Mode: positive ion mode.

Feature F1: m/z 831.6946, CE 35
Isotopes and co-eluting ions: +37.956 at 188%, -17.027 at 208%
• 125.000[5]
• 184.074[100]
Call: Likely formula C47H95N2O7P ([M+H]+, ion C47H96N2O7P+). This scan alone may not settle the call. Elutes at 8.7 min.
Peak formulas, by exact mass: 125.000: C2H6O4P+; 184.074: C5H15NO4P+

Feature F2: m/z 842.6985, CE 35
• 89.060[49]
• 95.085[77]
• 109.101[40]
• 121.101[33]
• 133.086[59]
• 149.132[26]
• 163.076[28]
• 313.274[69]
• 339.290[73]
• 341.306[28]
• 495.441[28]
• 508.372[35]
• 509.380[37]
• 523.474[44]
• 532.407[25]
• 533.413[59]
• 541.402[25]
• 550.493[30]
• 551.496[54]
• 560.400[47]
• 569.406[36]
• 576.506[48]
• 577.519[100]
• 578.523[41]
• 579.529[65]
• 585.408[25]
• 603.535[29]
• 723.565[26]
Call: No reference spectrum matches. No confident formula. By mass alone: 149.132 C11H17+, 109.101 C8H13+, 95.085 C7H11+, 89.060 C4H9O2+. The spectrum may be mixed. Elutes at 8.7 min.

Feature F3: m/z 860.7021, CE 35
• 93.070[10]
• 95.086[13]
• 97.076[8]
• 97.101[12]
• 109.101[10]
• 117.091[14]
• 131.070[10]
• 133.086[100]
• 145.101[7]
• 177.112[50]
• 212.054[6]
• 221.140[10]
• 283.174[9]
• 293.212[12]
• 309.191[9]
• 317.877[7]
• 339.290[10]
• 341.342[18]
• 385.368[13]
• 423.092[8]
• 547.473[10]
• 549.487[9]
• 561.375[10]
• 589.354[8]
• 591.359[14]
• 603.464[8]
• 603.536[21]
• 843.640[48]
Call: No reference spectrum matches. No confident formula. By mass alone: 145.101 C11H13+, 131.070 C6H11O3+, 117.091 C6H13O2+, 109.101 C8H13+, 97.101 C7H13+, 97.076 C5H9N2+, 95.086 C7H11+, 93.070 C7H9+. The spectrum may be mixed. Elutes at 8.7 min.

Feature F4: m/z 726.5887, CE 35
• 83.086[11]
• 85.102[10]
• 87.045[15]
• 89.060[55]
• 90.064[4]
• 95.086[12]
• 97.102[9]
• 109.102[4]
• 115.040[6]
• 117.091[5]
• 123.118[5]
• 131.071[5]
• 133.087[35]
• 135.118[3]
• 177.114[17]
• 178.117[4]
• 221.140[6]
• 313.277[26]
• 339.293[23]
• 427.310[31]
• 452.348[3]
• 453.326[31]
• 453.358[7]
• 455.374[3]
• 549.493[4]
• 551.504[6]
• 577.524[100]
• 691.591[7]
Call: Composition C42H80NO8+; not identified further. This scan alone may not settle the call. The spectrum may be mixed. Elutes at 8.7 min.
Peak formulas, by exact mass: 83.086: C6H11+; 85.102: C6H13+; 87.045: C4H7O2+; 95.086: C7H11+; 97.102: C7H13+; 115.040: C5H7O3+; 117.091: C6H13O2+; 123.118: C9H15+; 131.071: C6H11O3+; 313.277: C22H35N+•; 339.293: C24H37N+•; 453.358: C27H49O5+; 551.504: C35H67O4+

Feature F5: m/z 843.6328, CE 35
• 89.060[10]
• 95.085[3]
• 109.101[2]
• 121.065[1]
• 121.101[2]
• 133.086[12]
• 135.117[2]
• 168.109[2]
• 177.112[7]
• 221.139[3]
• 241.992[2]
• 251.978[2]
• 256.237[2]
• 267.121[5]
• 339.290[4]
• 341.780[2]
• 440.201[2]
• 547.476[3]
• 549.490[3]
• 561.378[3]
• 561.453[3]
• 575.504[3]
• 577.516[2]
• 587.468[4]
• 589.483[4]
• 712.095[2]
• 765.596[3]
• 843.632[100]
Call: Best ion formula, uncertain: C49H88NaO9+. The spectrum may be mixed. Elutes at 8.7 min.
Peak formulas, by exact mass: 95.085: C7H11+; 109.101: C8H13+; 121.065: C8H9O+; 267.121: C12H20NaO5+; 339.290: C21H39O3+; 440.201: C20H33NaO9+•; 549.490: C35H65O4+; 561.453: C35H61O5+; 577.516: C35H70NaO4+; 587.468: C37H63O5+; 589.483: C37H65O5+; 843.632: precursor

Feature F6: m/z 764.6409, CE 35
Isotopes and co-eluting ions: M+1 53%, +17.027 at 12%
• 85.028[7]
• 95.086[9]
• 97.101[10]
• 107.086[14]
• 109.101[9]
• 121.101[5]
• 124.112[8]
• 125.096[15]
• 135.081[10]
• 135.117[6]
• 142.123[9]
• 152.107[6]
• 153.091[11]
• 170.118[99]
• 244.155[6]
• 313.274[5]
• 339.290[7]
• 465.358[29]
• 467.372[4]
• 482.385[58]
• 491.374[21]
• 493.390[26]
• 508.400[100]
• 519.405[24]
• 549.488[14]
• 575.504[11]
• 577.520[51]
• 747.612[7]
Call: Likely formula C46H85NO7 ([M+H]+, ion C46H86NO7+). Elutes at 8.7 min.
Structure candidates for C46H85NO7 [M+H]+, most likely first: CCCCCCCCC=CCCCCCCCC(=O)OC(COC(=O)CCCCCCCCCCCCCCC)COC(=O)CCCCCCCC(N)=O (in silico), p=0.08; CCCCCCCCC=CCCCCCCCC(=O)OCC(COC(=O)CCCCCCCCCCCCCCC)OC(=O)CCCCCCCC(N)=O (in silico), p=0.05; CCCCCCCCC=CCCCCCCCC(=O)OCC(COC(=O)CCCCCCCC(N)=O)OC(=O)CCCCCCCCCCCCCCC (in silico), p=0.03; other, p=0.84
Peak formulas, by exact mass: 85.028: C4H5O2+; 95.086: C7H11+; 97.101: C7H13+; 107.086: C8H11+; 109.101: C8H13+; 124.112: C8H14N+; 125.096: C8H13O+; 135.081: C9H11O+; 142.123: C8H16NO+; 152.107: C9H14NO+; 153.091: C9H13O2+; 170.118: C9H16NO2+; 244.155: C12H22NO4+; 313.274: C19H37O3+; 339.290: C21H39O3+; 465.358: C28H49O5+; 467.372: C28H51O5+; 482.385: C28H52NO5+; 491.374: C30H51O5+; 493.390: C30H53O5+; 508.400: C30H54NO5+; 519.405: C32H55O5+; 549.488: C35H65O4+; 575.504: C37H67O4+; 577.520: C37H69O4+; 747.612: C46H83O7+

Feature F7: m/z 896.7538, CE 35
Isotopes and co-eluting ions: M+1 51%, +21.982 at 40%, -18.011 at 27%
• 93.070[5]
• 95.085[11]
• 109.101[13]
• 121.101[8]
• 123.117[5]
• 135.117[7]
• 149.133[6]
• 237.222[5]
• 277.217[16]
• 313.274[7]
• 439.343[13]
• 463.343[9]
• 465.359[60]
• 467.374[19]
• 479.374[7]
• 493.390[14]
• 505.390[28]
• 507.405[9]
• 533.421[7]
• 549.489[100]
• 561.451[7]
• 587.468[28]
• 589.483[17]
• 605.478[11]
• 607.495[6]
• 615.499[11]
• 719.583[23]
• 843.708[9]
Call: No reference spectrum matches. No confident formula. By mass alone: 149.133 C11H17+, 109.101 C8H13+, 95.085 C7H11+, 93.070 C7H9+. Elutes at 8.7 min.

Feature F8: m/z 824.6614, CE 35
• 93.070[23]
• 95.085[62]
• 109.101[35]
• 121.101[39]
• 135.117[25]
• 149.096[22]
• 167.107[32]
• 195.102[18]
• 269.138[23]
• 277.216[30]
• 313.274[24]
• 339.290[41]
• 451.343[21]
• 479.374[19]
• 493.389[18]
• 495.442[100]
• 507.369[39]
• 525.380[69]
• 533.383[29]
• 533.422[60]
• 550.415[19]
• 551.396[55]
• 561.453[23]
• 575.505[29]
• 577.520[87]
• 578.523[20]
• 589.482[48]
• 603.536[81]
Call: Best ion formula, uncertain: C48H90NO9+. Another ion of the same compound would help confirm this. The spectrum may be mixed. Elutes at 8.7 min.
Peak formulas, by exact mass: 93.070: C7H9+; 95.085: C7H11+; 109.101: C8H13+; 149.096: C10H13O+; 167.107: C10H15O2+; 195.102: C11H15O3+; 269.138: C14H21O5+; 277.216: C18H29O2+; 313.274: C19H37O3+; 339.290: C21H39O3+; 451.343: C27H47O5+; 479.374: C29H51O5+; 493.389: C30H53O5+; 495.442: C31H59O4+; 507.369: C30H51O6+; 525.380: C30H53O7+; 533.422: C33H57O5+; 551.396: C32H55O7+; 561.453: C35H61O5+; 575.505: C37H67O4+; 577.520: C37H69O4+; 589.482: C37H65O5+; 603.536: C39H71O4+

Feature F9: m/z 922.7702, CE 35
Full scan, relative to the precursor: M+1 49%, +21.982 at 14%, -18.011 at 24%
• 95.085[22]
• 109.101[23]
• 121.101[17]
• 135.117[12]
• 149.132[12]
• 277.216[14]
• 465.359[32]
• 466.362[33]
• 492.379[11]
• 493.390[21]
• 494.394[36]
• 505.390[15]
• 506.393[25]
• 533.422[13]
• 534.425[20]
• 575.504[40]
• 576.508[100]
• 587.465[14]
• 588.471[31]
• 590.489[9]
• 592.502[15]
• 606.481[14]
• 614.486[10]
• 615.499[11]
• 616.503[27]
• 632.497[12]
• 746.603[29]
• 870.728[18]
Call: Best ion formula, uncertain: C55H104NO9+. This scan alone may not settle the call. Elutes at 8.7 min.

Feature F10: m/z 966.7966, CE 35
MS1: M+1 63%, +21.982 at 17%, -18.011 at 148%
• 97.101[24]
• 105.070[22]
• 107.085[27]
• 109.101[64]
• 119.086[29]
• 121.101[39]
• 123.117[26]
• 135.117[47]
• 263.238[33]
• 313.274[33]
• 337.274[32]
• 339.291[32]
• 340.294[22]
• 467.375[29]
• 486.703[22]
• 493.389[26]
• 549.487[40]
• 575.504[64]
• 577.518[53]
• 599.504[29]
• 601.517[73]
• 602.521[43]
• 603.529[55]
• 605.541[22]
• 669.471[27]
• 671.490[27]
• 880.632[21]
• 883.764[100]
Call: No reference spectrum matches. No confident formula. By mass alone: 123.117 C9H15+, 119.086 C9H11+, 109.101 C8H13+, 107.085 C8H11+, 105.070 C8H9+, 97.101 C7H13+. Elutes at 8.7 min.

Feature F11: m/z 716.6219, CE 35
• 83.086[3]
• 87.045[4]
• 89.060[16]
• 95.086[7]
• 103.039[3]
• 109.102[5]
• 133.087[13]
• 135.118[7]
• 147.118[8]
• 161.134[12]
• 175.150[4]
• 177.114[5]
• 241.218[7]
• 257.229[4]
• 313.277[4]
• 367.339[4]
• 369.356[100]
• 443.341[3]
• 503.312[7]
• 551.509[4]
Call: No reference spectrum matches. No confident formula. By mass alone: 95.086 C7H11+, 89.060 C4H9O2+. The spectrum may be mixed. Elutes at 8.7 min.

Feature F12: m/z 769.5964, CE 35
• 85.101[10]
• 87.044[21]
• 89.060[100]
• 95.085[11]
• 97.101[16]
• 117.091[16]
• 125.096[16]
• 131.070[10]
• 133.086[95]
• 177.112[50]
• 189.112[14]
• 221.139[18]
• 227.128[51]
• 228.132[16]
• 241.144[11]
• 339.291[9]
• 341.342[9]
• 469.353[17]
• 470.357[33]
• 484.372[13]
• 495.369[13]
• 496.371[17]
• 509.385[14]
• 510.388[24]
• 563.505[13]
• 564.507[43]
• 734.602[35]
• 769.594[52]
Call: Best ion formula, uncertain: C46H82NaO7+. Another ion of the same compound would help confirm this. Elutes at 8.7 min.
Peak formulas, by exact mass: 85.101: C6H13+; 87.044: C4H7O2+; 95.085: C7H11+; 97.101: C7H13+; 117.091: C6H13O2+; 125.096: C8H13O+; 131.070: C6H11O3+; 189.112: C9H17O4+; 227.128: C12H19O4+; 241.144: C13H21O4+; 339.291: C21H39O3+; 341.342: C22H45O2+; 469.353: C27H49O6+; 495.369: C29H51O6+; 509.385: C30H53O6+; 563.505: C36H67O4+; 769.594: precursor

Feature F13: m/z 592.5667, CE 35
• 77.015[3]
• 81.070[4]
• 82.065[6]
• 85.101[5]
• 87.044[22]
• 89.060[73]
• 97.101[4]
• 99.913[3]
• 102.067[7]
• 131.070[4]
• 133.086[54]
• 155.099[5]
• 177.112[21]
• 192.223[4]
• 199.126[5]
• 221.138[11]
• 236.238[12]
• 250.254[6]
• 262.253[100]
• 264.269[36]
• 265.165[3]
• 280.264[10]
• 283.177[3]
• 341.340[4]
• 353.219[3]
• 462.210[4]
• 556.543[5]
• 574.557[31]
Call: A weak lead: Cer 38:2;O2, C38H73NO3, [M+H]+. The spectrum may be mixed. Elutes at 8.7 min.
Peak formulas, by exact mass: 82.065: C5H8N+; 85.101: C6H13+; 87.044: C4H7O2+; 131.070: C6H11O3+; 236.238: C16H30N+; 250.254: C17H32N+; 262.253: C18H32N+; 264.269: C18H34N+; 280.264: C18H34NO+; 556.543: C38H70NO+; 574.557: C38H72NO2+

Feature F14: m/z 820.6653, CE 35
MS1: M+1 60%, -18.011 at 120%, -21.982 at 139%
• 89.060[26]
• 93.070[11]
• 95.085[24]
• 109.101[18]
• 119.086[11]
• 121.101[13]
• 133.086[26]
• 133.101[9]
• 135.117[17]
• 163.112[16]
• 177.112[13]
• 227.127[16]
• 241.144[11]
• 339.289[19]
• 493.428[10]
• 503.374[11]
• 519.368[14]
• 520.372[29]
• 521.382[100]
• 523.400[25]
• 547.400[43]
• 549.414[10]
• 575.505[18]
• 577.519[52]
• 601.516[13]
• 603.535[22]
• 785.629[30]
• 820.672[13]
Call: Best ion formula, uncertain: C49H90NO8+. Elutes at 8.7 min.
Peak formulas, by exact mass: 93.070: C7H9+; 95.085: C7H11+; 109.101: C8H13+; 119.086: C9H11+; 163.112: C11H15O+; 227.127: C12H19O4+; 241.144: C13H21O4+; 339.289: C21H39O3+; 503.374: C31H51O5+; 519.368: C31H51O6+; 521.382: C31H53O6+; 523.400: C31H55O6+; 547.400: C33H55O6+; 549.414: C33H57O6+; 575.505: C37H67O4+; 577.519: C37H69O4+; 603.535: C39H71O4+; 785.629: C49H85O7+; 820.672: precursor

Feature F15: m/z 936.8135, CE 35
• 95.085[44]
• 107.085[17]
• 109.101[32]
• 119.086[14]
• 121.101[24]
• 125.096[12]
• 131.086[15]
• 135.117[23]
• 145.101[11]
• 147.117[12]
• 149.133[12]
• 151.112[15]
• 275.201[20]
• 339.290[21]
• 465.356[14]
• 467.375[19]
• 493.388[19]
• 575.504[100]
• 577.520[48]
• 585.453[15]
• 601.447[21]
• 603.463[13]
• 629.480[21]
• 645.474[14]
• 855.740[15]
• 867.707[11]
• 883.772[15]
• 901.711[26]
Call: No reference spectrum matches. No confident formula. By mass alone: 151.112 C10H15O+, 149.133 C11H17+, 147.117 C11H15+, 145.101 C11H13+, 131.086 C10H11+, 125.096 C8H13O+, 119.086 C9H11+, 109.101 C8H13+, 107.085 C8H11+, 95.085 C7H11+. The spectrum may be mixed. Elutes at 8.7 min.

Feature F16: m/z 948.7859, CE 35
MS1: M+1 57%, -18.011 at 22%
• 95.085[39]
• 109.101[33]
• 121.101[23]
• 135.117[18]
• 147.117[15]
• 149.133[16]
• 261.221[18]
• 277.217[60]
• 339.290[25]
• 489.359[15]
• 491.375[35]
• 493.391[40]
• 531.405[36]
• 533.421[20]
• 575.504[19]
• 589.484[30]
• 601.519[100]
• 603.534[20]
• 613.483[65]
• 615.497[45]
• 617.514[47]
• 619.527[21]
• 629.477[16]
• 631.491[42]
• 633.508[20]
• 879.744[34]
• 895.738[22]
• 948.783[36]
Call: Best ion formula, uncertain: C57H106NO9+. Elutes at 8.7 min.
Peak formulas, by exact mass: 95.085: C7H11+; 109.101: C8H13+; 147.117: C11H15+; 149.133: C11H17+; 261.221: C18H29O+; 277.217: C18H29O2+; 339.290: C21H39O3+; 489.359: C30H49O5+; 491.375: C30H51O5+; 531.405: C33H55O5+; 533.421: C33H57O5+; 575.504: C37H67O4+; 589.484: C37H65O5+; 601.519: C39H69O4+; 603.534: C39H71O4+; 615.497: C39H67O5+; 617.514: C39H69O5+; 619.527: C39H71O5+; 631.491: C39H67O6+; 633.508: C39H69O6+; 895.738: C57H99O7+; 948.783: precursor

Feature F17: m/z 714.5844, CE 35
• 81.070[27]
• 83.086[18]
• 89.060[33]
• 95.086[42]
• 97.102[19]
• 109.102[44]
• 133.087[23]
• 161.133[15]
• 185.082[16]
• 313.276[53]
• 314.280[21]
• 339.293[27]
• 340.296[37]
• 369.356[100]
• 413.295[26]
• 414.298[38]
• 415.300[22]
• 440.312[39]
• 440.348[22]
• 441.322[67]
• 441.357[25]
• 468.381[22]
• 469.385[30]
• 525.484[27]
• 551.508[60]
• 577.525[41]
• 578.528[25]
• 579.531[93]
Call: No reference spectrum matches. No confident formula. By mass alone: 97.102 C7H13+, 95.086 C7H11+, 89.060 C4H9O2+, 83.086 C6H11+, 81.070 C6H9+. Elutes at 8.8 min.

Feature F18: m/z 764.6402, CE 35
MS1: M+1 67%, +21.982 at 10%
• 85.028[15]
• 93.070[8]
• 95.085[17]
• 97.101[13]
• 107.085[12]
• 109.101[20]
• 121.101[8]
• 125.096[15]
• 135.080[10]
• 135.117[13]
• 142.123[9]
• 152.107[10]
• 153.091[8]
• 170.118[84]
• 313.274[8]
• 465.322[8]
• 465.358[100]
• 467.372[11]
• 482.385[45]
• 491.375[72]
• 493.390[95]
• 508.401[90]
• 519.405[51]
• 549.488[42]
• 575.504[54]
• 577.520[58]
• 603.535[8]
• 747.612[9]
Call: Best ion formula, uncertain: C46H86NO7+. Elutes at 8.8 min.
Peak formulas, by exact mass: 85.028: C4H5O2+; 93.070: C7H9+; 95.085: C7H11+; 97.101: C7H13+; 107.085: C8H11+; 109.101: C8H13+; 125.096: C8H13O+; 135.080: C9H11O+; 152.107: C9H14NO+; 153.091: C9H13O2+; 170.118: C9H16NO2+; 313.274: C19H37O3+; 465.322: C27H45O6+; 465.358: C28H49O5+; 467.372: C28H51O5+; 482.385: C28H52NO5+; 491.375: C30H51O5+; 493.390: C30H53O5+; 508.401: C30H54NO5+; 519.405: C32H55O5+; 549.488: C35H65O4+; 575.504: C37H67O4+; 577.520: C37H69O4+; 603.535: C39H71O4+; 747.612: C46H83O7+

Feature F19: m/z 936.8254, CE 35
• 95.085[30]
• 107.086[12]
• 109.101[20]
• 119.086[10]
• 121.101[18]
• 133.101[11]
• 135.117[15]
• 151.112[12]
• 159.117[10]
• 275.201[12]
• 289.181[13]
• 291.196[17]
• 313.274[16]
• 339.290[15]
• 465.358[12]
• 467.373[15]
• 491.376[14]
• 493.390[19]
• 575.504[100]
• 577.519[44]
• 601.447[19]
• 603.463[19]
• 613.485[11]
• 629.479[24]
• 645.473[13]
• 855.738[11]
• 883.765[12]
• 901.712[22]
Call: Likely formula C57H106O8 ([M+NH4]+, ion C57H110NO8+). Elutes at 8.8 min.
Peak formulas, by exact mass: 95.085: C7H11+; 107.086: C8H11+; 109.101: C8H13+; 119.086: C9H11+; 151.112: C10H15O+; 159.117: C12H15+; 275.201: C18H27O2+; 289.181: C18H25O3+; 291.196: C18H27O3+; 313.274: C19H37O3+; 339.290: C21H39O3+; 465.358: C28H49O5+; 467.373: C28H51O5+; 491.376: C33H49NO2+•; 493.390: C30H53O5+; 575.504: C37H67O4+; 577.519: C37H69O4+

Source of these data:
Species: Homo sapiens
Instrument: Obitrap ID-X Tribrid
Material: tibial bone
Decomposition stage: Fresh
Time: 2-10 days (fresh, pre-placement)
Clinical group: deceased body donor
Method: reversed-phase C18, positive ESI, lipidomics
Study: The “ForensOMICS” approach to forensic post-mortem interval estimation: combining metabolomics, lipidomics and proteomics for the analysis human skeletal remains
